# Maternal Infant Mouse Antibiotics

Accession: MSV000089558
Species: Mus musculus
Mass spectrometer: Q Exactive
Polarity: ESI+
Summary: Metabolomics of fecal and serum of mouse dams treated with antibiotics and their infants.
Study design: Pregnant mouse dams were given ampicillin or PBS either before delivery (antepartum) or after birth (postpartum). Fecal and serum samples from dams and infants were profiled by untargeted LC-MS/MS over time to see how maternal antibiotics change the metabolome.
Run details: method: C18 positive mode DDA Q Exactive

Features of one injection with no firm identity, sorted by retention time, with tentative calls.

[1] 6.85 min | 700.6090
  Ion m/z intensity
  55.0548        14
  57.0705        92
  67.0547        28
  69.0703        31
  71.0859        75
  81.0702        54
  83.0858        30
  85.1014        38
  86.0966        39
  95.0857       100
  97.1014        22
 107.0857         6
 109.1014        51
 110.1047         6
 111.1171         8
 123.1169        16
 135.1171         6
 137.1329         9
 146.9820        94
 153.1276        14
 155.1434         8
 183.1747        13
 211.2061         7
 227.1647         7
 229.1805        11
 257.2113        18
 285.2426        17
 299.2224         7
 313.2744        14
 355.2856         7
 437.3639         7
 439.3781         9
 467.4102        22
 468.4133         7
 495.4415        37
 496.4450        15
Ion formula probably C41H82NO7+. Estimated probability 0.72.
Assigned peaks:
  55.0548 C4H7+
  57.0705 C4H9+
  67.0547 C5H7+
  69.0703 C5H9+
  71.0859 C5H11+
  81.0702 C6H9+
  83.0858 C6H11+
  85.1014 C6H13+
  95.0857 C7H11+
  97.1014 C7H13+
  107.0857 C8H11+
  109.1014 C8H13+
  111.1171 C8H15+
  123.1169 C9H15+
  135.1171 C10H15+
  137.1329 C10H17+
  153.1276 C10H17O+
  155.1434 C10H19O+
  183.1747 C12H23O+
  211.2061 C14H27O+
  227.1647 C13H23O3+
  229.1805 C13H25O3+
  257.2113 C15H29O3+
  285.2426 C17H33O3+
  299.2224 C17H31O4+
  313.2744 C19H37O3+
  355.2856 C21H39O4+
  439.3781 C27H51O4+
  467.4102 C29H55O4+
  495.4415 C31H59O4+

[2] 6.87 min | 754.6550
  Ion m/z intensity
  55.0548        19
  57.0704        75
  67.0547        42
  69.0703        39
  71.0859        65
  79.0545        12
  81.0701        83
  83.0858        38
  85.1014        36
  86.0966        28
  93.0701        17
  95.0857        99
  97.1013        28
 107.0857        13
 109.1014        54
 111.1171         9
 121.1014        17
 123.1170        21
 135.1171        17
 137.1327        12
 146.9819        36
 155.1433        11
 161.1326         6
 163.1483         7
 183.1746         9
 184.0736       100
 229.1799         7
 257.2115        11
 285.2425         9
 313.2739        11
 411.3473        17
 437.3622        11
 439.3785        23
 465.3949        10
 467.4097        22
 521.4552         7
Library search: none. No confident formula. By mass alone: 163.1483 C12H19+, 161.1326 C12H17+, 155.1433 C10H19O+, 137.1327 C10H17+, 135.1171 C10H15+, 123.1170 C9H15+, 121.1014 C9H13+, 111.1171 C8H15+, 109.1014 C8H13+, 107.0857 C8H11+, 97.1013 C7H13+, 95.0857 C7H11+, 93.0701 C7H9+, 86.0966 C5H12N+, 85.1014 C6H13+, 83.0858 C6H11+, 81.0701 C6H9+, 79.0545 C6H7+, 71.0859 C5H11+, 69.0703 C5H9+, 67.0547 C5H7+, 57.0704 C4H9+, 55.0548 C4H7+.

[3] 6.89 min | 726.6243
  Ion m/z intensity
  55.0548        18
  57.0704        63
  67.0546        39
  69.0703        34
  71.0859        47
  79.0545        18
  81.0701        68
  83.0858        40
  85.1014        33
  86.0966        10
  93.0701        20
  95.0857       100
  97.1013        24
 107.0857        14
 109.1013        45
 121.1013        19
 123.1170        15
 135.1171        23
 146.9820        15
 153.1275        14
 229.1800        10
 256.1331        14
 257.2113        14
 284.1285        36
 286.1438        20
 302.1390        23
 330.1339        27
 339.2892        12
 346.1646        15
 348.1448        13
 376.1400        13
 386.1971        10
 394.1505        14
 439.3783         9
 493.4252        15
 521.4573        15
Ion formula probably C43H84NO7+. Another ion of the same compound would help confirm this. Estimated probability 0.67.
Assigned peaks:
  55.0548 C4H7+
  57.0704 C4H9+
  67.0546 C5H7+
  69.0703 C5H9+
  71.0859 C5H11+
  79.0545 C6H7+
  81.0701 C6H9+
  83.0858 C6H11+
  85.1014 C6H13+
  86.0966 C5H12N+
  93.0701 C7H9+
  95.0857 C7H11+
  97.1013 C7H13+
  107.0857 C8H11+
  109.1013 C8H13+
  121.1013 C9H13+
  123.1170 C9H15+
  135.1171 C10H15+
  153.1275 C10H17O+
  229.1800 C13H25O3+
  256.1331 C16H18NO2+
  257.2113 C15H29O3+
  339.2892 C21H39O3+
  439.3783 C27H51O4+
  493.4252 C31H57O4+
  521.4573 C33H61O4+
